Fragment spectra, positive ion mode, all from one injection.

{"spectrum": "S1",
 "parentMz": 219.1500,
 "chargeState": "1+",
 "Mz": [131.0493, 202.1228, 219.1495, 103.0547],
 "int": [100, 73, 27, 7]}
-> [M+H]+ of C13H18N2O; best candidate, uncertain: Cinnamoyl putrescin, NCCCCNC(=O)C=Cc1ccccc1. Likely class: Cinnamic acids and derivatives. tR 3.5 min.
Peak formulas, by exact mass: m/z 103.0547 C8H7+ | m/z 131.0493 C9H7O+ loss of C4H12N2 | m/z 202.1228 C13H16NO+ loss of NH3 | m/z 219.1495 C13H19N2O+ precursor
Candidates for C13H18N2O [M+H]+, with the chance of each: Cinnamoyl putrescin, NCCCCNC(=O)C=Cc1ccccc1 (0.67) | none of these (0.33)

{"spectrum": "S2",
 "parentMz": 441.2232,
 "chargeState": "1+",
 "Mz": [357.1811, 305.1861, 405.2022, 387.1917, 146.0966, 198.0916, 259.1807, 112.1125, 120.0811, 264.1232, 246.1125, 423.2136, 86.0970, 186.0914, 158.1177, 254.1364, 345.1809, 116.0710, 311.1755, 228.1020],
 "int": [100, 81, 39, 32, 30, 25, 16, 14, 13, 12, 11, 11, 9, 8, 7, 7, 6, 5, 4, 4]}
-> Ion C21H33N2O8+, likely [M+H]+ of C21H32N2O8; structure open. Likely class: Carboxylic acids and derivatives. tR 3.6 min.
Peak formulas, by exact mass: m/z 86.0970 C5H12N+ | m/z 112.1125 C7H14N+ | m/z 116.0710 C5H10NO2+ | m/z 120.0811 C8H10N+ | m/z 146.0966 C10H12N+ | m/z 158.1177 C8H16NO2+ | m/z 186.0914 C12H12NO+ | m/z 198.0916 C13H12NO+ | m/z 228.1020 C14H14NO2+ | m/z 246.1125 C14H16NO3+ | m/z 259.1807 C16H23N2O+ | m/z 264.1232 C14H18NO4+ | m/z 305.1861 C17H25N2O3+ | m/z 311.1755 C19H23N2O2+ | m/z 345.1809 C19H25N2O4+ loss of C2H8O4 | m/z 357.1811 C20H25N2O4+ loss of CH8O4 | m/z 387.1917 C21H27N2O5+ loss of 3 H2O | m/z 405.2022 C21H29N2O6+ loss of 2 H2O | m/z 423.2136 C21H31N2O7+ loss of H2O

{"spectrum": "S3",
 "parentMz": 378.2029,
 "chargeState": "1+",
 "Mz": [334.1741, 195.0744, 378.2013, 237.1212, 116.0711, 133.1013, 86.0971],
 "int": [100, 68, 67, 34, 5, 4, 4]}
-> Tentative composition C19H28N3O5+. This ion alone may not settle the call. tR 3.6 min.

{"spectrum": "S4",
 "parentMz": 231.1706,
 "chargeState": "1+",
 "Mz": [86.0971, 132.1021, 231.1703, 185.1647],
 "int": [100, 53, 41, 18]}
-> Ion C11H23N2O3+, likely [M+H]+ of C11H22N2O3; structure open. Likely class: Carboxylic acids and derivatives. tR 3.6 min.
Peak formulas, by exact mass: m/z 86.0971 C5H12N+ | m/z 132.1021 C6H14NO2+ loss of C5H9NO | m/z 185.1647 C10H21N2O+ loss of CH2O2 | m/z 231.1703 C11H23N2O3+ precursor
Candidates for C11H22N2O3 [M+H]+, with the chance of each: Valylleucine, CC(C)CC(NC(=O)C(N)C(C)C)C(=O)O (0.25) | ValylIsoleucine, CCC(C)C(NC(=O)C(N)C(C)C)C(=O)O (0.11) | Leucylvaline, CC(C)CC(N)C(=O)NC(C(=O)O)C(C)C (0.04) | none of these (0.60)

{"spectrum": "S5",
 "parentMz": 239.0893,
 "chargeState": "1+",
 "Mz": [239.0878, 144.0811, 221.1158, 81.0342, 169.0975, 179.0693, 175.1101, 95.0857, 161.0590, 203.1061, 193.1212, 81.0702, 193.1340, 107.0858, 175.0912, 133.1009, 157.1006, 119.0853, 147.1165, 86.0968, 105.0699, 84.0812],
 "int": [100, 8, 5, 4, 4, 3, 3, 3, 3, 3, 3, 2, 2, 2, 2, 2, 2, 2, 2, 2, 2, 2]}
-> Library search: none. No formula scored well. Precursor loses C2H4O2 to 179.0693. Low-mass fragments fit 169.0975 C8H13N2O2+, 144.0811 C10H10N+, 133.1009 C10H13+, 119.0853 C9H11+, 107.0858 C8H11+, 95.0857 C7H11+, 86.0968 C5H12N+, 84.0812 C5H10N+, 81.0702 C6H9+, 81.0342 C5H5O+. Often a marker: 86.0968 (leucine or isoleucine immonium), 84.0812 (lysine or pipecolate immonium); isomers are possible. tR 3.7 min.

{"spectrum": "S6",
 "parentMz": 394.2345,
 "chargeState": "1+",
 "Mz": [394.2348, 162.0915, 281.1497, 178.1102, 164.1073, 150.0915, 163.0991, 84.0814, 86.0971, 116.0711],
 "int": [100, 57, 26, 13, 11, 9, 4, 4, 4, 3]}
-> Tentative composition C20H32N3O5+. tR 3.7 min.
Peak formulas, by exact mass: m/z 84.0814 C5H10N+ | m/z 86.0971 C5H12N+ | m/z 116.0711 C5H10NO2+ | m/z 150.0915 C9H12NO+ | m/z 162.0915 C10H12NO+ | m/z 164.1073 C10H14NO+ | m/z 178.1102 C10H14N2O+• | m/z 281.1497 C14H21N2O4+ | m/z 394.2348 C20H32N3O5+ precursor

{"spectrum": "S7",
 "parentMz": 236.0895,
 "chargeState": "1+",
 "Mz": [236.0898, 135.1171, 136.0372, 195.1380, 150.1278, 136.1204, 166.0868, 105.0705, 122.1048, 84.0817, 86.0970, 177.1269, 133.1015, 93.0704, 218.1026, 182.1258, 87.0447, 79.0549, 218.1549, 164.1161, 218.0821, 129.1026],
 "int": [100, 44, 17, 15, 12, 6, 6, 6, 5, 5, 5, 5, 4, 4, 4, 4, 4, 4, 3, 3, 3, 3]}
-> Tentative composition C10H15NNaO4+. This ion alone may not settle the call. tR 3.7 min.

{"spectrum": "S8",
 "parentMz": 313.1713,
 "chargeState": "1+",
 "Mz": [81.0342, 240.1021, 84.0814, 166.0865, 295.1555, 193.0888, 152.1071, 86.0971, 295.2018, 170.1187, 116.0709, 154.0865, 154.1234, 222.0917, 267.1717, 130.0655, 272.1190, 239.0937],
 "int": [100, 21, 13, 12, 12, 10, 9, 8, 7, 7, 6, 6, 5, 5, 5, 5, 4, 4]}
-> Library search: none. No formula scored well. Low-mass fragments fit 170.1187 C9H16NO2+, 154.1234 C9H16NO+, 154.0865 C8H12NO2+, 116.0709 C5H10NO2+, 86.0971 C5H12N+, 84.0814 C5H10N+, 81.0342 C5H5O+. tR 3.7 min.

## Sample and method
Sample origin: Mus musculus
Instrument: Q Exactive
Preparation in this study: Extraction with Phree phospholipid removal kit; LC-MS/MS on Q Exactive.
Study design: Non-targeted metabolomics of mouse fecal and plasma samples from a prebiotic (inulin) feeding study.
Sample metadata: extract: Phree phospholipid removal kit; treatment: inulin prebiotic; material: feces
Study: Plasma and Fecal Samples
Tags: metabolomics, plasma
